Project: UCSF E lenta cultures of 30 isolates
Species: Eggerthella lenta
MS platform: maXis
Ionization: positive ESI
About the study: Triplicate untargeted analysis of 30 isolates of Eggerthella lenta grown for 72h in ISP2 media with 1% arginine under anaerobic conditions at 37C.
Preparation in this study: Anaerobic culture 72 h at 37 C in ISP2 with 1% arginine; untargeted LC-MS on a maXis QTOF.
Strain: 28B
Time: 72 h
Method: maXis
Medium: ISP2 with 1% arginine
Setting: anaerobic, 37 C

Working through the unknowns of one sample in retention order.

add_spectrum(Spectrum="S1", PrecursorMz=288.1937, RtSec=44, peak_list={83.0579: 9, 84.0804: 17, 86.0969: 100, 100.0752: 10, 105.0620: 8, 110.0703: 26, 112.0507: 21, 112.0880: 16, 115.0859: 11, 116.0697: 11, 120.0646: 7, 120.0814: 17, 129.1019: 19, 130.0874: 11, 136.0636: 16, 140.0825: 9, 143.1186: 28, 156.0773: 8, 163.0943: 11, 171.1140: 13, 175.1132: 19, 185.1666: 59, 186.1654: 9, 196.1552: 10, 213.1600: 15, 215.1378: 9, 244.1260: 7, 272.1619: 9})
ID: Tentative composition C13H26N3O4+. (p = 0.73).
Peak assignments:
84.0804: C5H10N+
86.0969: C5H12N+
100.0752: C5H10NO+ (C8H16N2O3 lost)
112.0507: C4H6N3O+ (C9H20O3 lost)
112.0880: C5H10N3+ (C8H16O4 lost)
115.0859: C5H11N2O+ (C8H15NO3 lost)
120.0814: C8H10N+ (C5H16N2O4 lost)
129.1019: C6H13N2O+ (C7H13NO3 lost)
130.0874: C6H12NO2+ (C7H14N2O2 lost)
136.0636: C7H8N2O+•
140.0825: C6H10N3O+ (C7H16O3 lost)
143.1186: C7H15N2O+ (C6H11NO3 lost)
156.0773: C6H10N3O2+ (C7H16O2 lost)
171.1140: C8H15N2O2+ (C5H11NO2 lost)
213.1600: C11H21N2O2+ (C2H5NO2 lost)
272.1619: C12H22N3O4+ (CH4 lost)

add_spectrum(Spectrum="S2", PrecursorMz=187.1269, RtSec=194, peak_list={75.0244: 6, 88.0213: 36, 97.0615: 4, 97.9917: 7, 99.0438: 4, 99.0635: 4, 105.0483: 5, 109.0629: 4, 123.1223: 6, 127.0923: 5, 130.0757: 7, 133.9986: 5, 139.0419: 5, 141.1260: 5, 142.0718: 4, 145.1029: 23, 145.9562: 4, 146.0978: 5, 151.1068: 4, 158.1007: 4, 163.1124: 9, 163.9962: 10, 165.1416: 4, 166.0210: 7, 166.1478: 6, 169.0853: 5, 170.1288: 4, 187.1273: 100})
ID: Precursor loses 2 H2O to 151.1068.

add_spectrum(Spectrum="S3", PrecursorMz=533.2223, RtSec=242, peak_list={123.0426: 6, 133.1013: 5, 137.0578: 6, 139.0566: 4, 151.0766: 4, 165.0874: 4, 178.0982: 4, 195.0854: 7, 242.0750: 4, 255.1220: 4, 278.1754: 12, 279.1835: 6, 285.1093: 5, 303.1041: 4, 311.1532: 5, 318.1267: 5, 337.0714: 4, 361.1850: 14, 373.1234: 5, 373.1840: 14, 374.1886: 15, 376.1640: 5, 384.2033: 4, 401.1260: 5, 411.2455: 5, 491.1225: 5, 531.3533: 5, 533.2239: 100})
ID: Fragments with one fitting formula: 151.0766 C9H11O2+, 133.1013 C10H13+.

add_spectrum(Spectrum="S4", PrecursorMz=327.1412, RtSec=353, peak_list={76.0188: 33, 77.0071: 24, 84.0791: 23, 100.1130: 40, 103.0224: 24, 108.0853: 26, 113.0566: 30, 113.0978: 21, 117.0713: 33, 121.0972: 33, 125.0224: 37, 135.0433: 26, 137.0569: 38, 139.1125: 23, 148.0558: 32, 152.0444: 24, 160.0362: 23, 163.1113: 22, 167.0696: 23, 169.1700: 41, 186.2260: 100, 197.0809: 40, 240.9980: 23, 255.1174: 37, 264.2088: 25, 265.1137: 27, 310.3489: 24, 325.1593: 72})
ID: Fragments with one fitting formula: 139.1125 C9H15O+, 121.0972 C4H13N2O2+, 100.1130 C6H14N+.

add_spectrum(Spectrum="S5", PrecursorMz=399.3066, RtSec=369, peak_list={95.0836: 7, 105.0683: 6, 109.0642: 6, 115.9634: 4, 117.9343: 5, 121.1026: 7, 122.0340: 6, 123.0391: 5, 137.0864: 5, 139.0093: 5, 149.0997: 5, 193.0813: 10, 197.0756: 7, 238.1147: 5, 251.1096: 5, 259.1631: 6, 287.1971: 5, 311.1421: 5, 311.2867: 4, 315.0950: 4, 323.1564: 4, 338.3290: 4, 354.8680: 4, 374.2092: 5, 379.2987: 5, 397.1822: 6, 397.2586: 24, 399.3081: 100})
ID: Precursor loses HF to 379.2987.
